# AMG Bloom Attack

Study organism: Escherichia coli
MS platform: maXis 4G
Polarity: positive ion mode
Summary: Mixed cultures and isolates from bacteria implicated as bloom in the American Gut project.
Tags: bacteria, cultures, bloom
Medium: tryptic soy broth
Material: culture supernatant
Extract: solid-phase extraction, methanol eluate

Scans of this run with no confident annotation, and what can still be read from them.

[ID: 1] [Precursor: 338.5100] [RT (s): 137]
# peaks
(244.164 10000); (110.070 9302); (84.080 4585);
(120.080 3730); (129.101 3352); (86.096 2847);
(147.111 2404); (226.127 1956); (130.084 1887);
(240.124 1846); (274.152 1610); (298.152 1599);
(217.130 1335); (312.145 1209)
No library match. No confident formula. Small ions: 86.096 C5H12N+, 84.080 C5H10N+. Possible markers: 86.096 (leucine or isoleucine immonium), 84.080 (lysine or pipecolate immonium).

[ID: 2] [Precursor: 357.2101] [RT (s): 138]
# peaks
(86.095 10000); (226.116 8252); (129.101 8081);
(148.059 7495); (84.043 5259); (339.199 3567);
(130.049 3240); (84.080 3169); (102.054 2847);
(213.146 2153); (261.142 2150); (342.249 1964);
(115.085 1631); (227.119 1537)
Ion C16H29N4O5+, likely [M+H]+ of C16H28N4O5; structure open. (p = 0.87).
Assigned peaks: m/z 339.199 C16H27N4O4+ (H2O lost); m/z 261.142 C11H21N2O5+ (C5H8N2 lost); m/z 226.116 C10H16N3O3+ (C6H13NO2 lost); m/z 148.059 C5H10NO4+; m/z 130.049 C5H8NO3+; m/z 129.101 C6H13N2O+; m/z 115.085 C5H11N2O+; m/z 102.054 C4H8NO2+; m/z 86.095 C5H12N+; m/z 84.080 C5H10N+; m/z 84.043 C4H6NO+

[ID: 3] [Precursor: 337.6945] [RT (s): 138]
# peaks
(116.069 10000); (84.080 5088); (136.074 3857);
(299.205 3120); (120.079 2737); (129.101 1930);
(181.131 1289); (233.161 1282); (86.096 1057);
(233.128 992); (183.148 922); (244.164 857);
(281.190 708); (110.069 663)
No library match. No confident formula. Small ions: 116.069 C5H10NO2+, 86.096 C5H12N+, 84.080 C5H10N+. Possible markers: 84.080 (lysine or pipecolate immonium).

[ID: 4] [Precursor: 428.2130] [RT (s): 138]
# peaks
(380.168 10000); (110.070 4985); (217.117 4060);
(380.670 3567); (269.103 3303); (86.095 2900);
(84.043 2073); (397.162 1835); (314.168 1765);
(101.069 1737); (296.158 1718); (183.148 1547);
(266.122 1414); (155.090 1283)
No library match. No confident formula. Small ions: 101.069 C4H9N2O+, 86.095 C5H12N+. Possible markers: 86.095 (leucine or isoleucine immonium).

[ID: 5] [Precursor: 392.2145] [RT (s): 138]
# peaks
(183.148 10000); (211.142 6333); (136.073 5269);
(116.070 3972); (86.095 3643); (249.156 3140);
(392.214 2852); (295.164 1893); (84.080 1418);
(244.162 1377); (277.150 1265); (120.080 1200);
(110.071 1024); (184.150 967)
[M+H]+ of C20H29N3O5; a weak lead is Pro-Leu-Tyr, CC(C)CC(NC(=O)C1CCCN1)C(=O)NC(Cc1ccc(O)cc1)C(=O)O or something close to it. (p = 0.51).
Possible structures for C20H29N3O5 [M+H]+ (probability): Pro-Leu-Tyr, CC(C)CC(NC(=O)C1CCCN1)C(=O)NC(Cc1ccc(O)cc1)C(=O)O 0.13; Pro-Ile-Tyr, CCC(C)C(NC(=O)C1CCCN1)C(=O)NC(Cc1ccc(O)cc1)C(=O)O 0.07; not listed 0.80
Assigned peaks: m/z 392.214 C20H30N3O5+ (precursor); m/z 295.164 C15H23N2O4+ (C5H7NO lost); m/z 211.142 C11H19N2O2+ (C9H11NO3 lost); m/z 183.148 C10H19N2O+; m/z 120.080 C8H10N+; m/z 116.070 C5H10NO2+; m/z 110.071 C5H8N3+; m/z 86.095 C5H12N+; m/z 84.080 C5H10N+

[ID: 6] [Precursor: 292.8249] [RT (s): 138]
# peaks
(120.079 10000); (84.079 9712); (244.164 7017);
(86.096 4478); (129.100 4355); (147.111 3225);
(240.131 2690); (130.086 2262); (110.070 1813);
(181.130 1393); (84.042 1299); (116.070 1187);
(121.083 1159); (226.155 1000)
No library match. No confident formula. Small ions: 86.096 C5H12N+, 84.079 C5H10N+. Possible markers: 86.096 (leucine or isoleucine immonium), 84.079 (lysine or pipecolate immonium).

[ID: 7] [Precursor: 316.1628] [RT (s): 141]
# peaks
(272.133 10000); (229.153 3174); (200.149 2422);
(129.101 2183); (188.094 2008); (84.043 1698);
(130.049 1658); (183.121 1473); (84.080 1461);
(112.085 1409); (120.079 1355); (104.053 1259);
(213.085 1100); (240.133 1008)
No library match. No confident formula. Small ions: 84.080 C5H10N+.

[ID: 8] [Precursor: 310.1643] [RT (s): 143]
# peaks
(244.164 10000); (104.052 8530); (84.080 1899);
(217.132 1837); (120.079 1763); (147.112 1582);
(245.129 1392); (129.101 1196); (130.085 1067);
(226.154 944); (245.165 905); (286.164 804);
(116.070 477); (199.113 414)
Tentative composition C16H24NO5+. May be an in-source fragment. Some main peaks are unassigned, so the spectrum may be mixed.

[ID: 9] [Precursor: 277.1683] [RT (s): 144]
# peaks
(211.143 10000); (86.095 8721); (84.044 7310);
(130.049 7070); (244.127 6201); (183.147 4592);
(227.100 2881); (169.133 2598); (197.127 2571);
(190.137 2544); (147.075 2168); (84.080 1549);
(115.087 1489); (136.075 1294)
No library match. No confident formula. Small ions: 115.087 C5H11N2O+, 86.095 C5H12N+, 84.080 C5H10N+. Possible markers: 86.095 (leucine or isoleucine immonium), 84.080 (lysine or pipecolate immonium).

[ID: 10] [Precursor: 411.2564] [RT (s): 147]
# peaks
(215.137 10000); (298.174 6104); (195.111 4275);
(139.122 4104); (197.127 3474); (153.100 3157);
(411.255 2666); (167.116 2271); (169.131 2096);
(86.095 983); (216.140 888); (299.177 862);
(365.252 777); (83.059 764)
Ion C20H35N4O5+, likely [M+H]+ of C20H34N4O5; structure open. This scan alone may not settle the call. (p = 0.73).
Assigned peaks: m/z 411.255 C20H35N4O5+ (precursor); m/z 365.252 C19H33N4O3+ (CH2O2 lost); m/z 298.174 C14H24N3O4+ (C6H11NO lost); m/z 215.137 C10H19N2O3+ (C10H16N2O2 lost); m/z 197.127 C10H17N2O2+; m/z 195.111 C10H15N2O2+; m/z 167.116 C9H15N2O+; m/z 153.100 C8H13N2O+; m/z 139.122 C8H15N2+; m/z 86.095 C5H12N+; m/z 83.059 C4H7N2+

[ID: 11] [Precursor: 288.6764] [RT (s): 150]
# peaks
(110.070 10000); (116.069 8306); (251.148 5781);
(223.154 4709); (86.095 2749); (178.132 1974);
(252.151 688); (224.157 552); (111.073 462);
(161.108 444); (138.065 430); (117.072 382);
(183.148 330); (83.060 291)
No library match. No confident formula. Small ions: 86.095 C5H12N+. Possible markers: 86.095 (leucine or isoleucine immonium).

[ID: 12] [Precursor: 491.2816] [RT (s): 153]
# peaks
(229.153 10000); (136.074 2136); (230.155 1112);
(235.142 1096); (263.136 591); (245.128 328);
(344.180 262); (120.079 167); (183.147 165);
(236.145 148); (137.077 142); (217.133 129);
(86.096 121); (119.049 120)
Tentative composition C25H39N4O6+. (p = 0.87).
Assigned peaks: m/z 235.142 C13H19N2O2+; m/z 229.153 C11H21N2O3+

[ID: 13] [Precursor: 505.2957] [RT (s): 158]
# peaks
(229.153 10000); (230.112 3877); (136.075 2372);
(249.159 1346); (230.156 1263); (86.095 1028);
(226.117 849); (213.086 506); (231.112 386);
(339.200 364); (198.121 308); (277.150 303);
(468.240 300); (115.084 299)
Ion C26H41N4O6+, likely [M+H]+ of C26H40N4O6; structure open. (p = 0.89).
Assigned peaks: m/z 249.159 C14H21N2O2+; m/z 230.112 C9H16N3O4+; m/z 229.153 C11H21N2O3+; m/z 226.117 C10H16N3O3+; m/z 213.086 C9H13N2O4+; m/z 136.075 C8H10NO+; m/z 86.095 C5H12N+

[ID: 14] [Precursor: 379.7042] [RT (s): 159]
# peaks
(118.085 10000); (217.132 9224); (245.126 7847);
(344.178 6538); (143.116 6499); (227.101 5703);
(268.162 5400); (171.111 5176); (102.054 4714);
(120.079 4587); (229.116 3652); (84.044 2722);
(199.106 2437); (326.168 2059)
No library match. No confident formula. Small ions: 118.085 C5H12NO2+, 102.054 C4H8NO2+.

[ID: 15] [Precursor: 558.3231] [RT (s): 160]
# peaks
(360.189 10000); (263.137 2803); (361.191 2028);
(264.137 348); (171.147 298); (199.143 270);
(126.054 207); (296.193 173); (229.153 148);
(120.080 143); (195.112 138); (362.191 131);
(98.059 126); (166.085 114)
Likely CC(C)C(N)C(=O)NC(C(=O)N1CCCC1C(=O)N1CCCC1C(=O)NC(Cc1ccccc1)C(=O)O)C(C)C or a close isomer (C29H43N5O6, [M+H]+). (p = 0.78).
Possible structures for C29H43N5O6 [M+H]+ (probability): CC(C)C(N)C(=O)NC(C(=O)N1CCCC1C(=O)N1CCCC1C(=O)NC(Cc1ccccc1)C(=O)O)C(C)C 0.78; not listed 0.22

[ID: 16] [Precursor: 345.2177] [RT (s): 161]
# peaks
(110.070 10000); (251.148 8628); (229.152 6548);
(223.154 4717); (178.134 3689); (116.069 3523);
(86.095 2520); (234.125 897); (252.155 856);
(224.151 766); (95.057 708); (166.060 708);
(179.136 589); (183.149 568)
Probably not a sample metabolite as such: magnesium adduct ion, MgC13H34N2O5Na+. (p = 0.51)

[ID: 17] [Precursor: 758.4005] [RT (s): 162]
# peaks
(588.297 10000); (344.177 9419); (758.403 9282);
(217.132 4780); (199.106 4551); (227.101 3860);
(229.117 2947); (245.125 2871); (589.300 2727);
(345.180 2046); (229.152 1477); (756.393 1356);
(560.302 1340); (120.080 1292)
Ion C37H56N7O10+, likely [M+H]+ of C37H55N7O10; structure open. (p = 0.85).
Possible structures for C37H55N7O10 [M+H]+ (probability): CC(NC(=O)C(N)C(C)C)C(=O)N1CCCC1C(=O)NC(Cc1ccccc1)C(=O)N1CCCC1C(=O)NC(CCC(=O)O)C(=O)NC(C(=O)O)C(C)C (in silico) 0.22; not listed 0.78
Assigned peaks: m/z 758.403 C37H56N7O10+ (precursor); m/z 245.125 C9H17N4O4+; m/z 120.080 C8H10N+

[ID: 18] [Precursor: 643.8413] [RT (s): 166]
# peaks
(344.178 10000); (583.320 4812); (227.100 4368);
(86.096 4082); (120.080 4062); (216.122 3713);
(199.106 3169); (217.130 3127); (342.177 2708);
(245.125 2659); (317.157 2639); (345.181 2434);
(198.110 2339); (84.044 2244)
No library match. No confident formula. Small ions: 86.096 C5H12N+. Possible markers: 86.096 (leucine or isoleucine immonium).

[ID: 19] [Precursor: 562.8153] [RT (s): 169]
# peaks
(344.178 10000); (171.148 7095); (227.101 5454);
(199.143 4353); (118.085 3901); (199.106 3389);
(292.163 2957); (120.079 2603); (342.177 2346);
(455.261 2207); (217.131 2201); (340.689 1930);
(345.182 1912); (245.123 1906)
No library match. No confident formula. Small ions: 118.085 C5H12NO2+.

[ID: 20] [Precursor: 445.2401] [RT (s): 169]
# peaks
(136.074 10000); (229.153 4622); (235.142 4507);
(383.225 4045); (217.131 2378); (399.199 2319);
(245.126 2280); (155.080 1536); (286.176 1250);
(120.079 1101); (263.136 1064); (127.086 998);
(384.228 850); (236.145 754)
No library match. No confident formula. Precursor loses C2H6O to 399.199.

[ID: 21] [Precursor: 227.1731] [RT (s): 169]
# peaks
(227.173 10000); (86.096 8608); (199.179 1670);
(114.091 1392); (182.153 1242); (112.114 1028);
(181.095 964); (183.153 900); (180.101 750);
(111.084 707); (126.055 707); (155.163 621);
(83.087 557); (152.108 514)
Ion C12H23N2O2+, likely [M+H]+ of C12H22N2O2; structure open. This scan alone may not settle the call. (p = 0.91).
Possible structures for C12H22N2O2 [M+H]+ (probability): Cyclo(L-leucyl-leucyl), CC(C)CC1NC(=O)C(CC(C)C)NC1=O 0.46; Cyclo-(Leu-Ile), CCC(C)C1N=C(O)C(CC(C)C)N=C1O 0.04; not listed 0.50
Assigned peaks: m/z 227.173 C12H23N2O2+ (precursor); m/z 199.179 C11H23N2O+ (CO lost); m/z 182.153 C11H20NO+ (CH3NO lost); m/z 126.055 C6H8NO2+ (C6H15N lost); m/z 114.091 C6H12NO+ (C6H11NO lost); m/z 86.096 C5H12N+ (C7H11NO2 lost)

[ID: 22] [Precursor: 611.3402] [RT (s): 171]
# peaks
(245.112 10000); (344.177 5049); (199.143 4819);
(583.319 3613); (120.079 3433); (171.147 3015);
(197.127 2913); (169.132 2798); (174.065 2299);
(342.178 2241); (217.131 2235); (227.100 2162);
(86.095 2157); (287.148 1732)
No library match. No confident formula. Small ions: 86.095 C5H12N+. Possible markers: 86.095 (leucine or isoleucine immonium).

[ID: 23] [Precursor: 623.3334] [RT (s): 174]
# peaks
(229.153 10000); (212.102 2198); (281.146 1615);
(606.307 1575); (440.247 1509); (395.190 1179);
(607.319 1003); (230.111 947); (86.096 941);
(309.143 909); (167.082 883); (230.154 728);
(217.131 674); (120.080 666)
Ion C29H47N6O9+, likely [M+H]+ of C29H46N6O9; structure open. (p = 0.77).
Assigned peaks: m/z 606.307 C29H44N5O9+ (NH3 lost); m/z 212.102 C9H14N3O3+; m/z 167.082 C8H11N2O2+; m/z 120.080 C8H10N+; m/z 86.096 C5H12N+

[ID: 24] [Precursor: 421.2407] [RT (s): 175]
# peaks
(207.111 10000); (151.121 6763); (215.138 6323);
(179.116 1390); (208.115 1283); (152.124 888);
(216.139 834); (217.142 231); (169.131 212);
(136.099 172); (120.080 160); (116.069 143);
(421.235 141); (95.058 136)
Ion C21H33N4O5+, likely [M+H]+ of C21H32N4O5; structure open. Likely class: Carboxylic acids and derivatives. This scan alone may not settle the call. (p = 0.77).
Assigned peaks: m/z 215.138 C10H19N2O3+; m/z 207.111 C11H15N2O2+; m/z 179.116 C10H15N2O+; m/z 151.121 C9H15N2+

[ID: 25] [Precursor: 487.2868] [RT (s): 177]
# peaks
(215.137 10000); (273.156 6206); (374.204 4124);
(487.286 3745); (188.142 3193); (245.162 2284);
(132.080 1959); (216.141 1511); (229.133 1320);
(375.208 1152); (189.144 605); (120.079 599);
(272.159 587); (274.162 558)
Ion C26H39N4O5+, likely [M+H]+ of C26H38N4O5; structure open. (p = 0.77).
Assigned peaks: m/z 487.286 C26H39N4O5+ (precursor); m/z 374.204 C20H28N3O4+ (C6H11NO lost); m/z 273.156 C11H21N4O4+; m/z 272.159 C12H22N3O4+; m/z 245.162 C10H21N4O3+; m/z 229.133 C14H17N2O+; m/z 215.137 C10H19N2O3+; m/z 188.142 C13H18N+; m/z 132.080 C9H10N+; m/z 120.079 C8H10N+

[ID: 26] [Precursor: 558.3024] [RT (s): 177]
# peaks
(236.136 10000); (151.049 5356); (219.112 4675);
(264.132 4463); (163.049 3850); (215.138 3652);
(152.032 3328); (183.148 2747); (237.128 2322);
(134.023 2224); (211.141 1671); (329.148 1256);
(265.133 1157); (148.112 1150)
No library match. No confident formula. Small ions: 148.112 C10H14N+.

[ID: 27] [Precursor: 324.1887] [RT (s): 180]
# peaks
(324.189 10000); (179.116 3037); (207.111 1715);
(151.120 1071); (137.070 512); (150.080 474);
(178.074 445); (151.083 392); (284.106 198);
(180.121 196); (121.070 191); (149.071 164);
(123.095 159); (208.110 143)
Ion C16H26N3O4+, likely [M+H]+ of C16H25N3O4; structure open. (p = 0.87).
Assigned peaks: m/z 324.189 C16H26N3O4+ (precursor); m/z 208.110 C15H14N+ (CH12N2O4 lost); m/z 207.111 C11H15N2O2+ (C5H11NO2 lost); m/z 149.071 C8H9N2O+ (C8H17NO3 lost); m/z 137.070 C7H9N2O+ (C9H17NO3 lost)

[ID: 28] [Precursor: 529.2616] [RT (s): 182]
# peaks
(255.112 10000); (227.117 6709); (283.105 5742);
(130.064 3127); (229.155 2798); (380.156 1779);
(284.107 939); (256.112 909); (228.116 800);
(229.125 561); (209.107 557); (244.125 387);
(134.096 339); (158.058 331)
Tentative composition C27H37N4O7+. Another ion of the same compound would help confirm this. (p = 0.73).
Assigned peaks: m/z 255.112 C15H15N2O2+; m/z 229.155 C11H21N2O3+; m/z 227.117 C14H15N2O+; m/z 209.107 C14H13N2+; m/z 130.064 C9H8N+

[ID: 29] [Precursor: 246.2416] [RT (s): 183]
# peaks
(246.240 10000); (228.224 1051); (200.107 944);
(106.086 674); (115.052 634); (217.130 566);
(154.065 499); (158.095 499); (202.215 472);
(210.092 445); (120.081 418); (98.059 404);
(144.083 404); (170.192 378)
Tentative composition C14H32NO2+. This scan alone may not settle the call.
